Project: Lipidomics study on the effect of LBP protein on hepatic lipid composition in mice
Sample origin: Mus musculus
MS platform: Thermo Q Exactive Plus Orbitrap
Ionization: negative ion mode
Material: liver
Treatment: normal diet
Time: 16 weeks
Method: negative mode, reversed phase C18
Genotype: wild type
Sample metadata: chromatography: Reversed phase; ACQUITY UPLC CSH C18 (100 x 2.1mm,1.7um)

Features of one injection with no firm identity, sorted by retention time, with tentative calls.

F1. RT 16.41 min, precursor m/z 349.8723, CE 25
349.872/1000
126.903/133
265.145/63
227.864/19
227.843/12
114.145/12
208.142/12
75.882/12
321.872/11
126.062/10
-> Likely inorganic or metal-containing ion. This scan alone may not settle the call.

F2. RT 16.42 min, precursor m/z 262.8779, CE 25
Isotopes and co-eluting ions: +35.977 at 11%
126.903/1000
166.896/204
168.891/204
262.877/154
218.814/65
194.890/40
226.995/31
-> Likely inorganic or metal-containing ion.

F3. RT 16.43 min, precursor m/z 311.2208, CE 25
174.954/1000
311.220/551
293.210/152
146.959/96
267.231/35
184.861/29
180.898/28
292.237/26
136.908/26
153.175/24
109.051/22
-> Ion formula probably C18H31O4-. Much of the strong signal is not assigned to this ion. The spectrum may be mixed.

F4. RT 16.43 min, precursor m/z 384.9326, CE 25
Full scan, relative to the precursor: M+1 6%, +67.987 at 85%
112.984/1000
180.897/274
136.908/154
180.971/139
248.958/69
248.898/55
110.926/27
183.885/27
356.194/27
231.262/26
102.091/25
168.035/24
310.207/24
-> Likely inorganic or metal-containing ion.

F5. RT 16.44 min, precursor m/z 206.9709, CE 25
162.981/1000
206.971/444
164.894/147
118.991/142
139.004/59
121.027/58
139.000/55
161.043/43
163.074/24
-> Likely inorganic or metal-containing ion.

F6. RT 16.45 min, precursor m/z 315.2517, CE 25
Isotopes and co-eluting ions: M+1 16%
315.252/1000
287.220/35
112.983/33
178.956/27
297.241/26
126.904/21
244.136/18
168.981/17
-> Ion formula probably C18H35O4-. This scan alone may not settle the call.

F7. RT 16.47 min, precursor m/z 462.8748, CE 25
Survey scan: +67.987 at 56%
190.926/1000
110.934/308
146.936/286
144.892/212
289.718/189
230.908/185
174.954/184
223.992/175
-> Likely inorganic or metal-containing ion.

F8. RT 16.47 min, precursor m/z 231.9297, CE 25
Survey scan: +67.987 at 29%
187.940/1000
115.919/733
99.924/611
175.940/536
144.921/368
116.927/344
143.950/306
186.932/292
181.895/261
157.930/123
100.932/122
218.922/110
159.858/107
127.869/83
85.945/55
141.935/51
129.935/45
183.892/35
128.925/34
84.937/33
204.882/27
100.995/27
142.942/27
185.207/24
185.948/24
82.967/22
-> Likely inorganic or metal-containing ion.
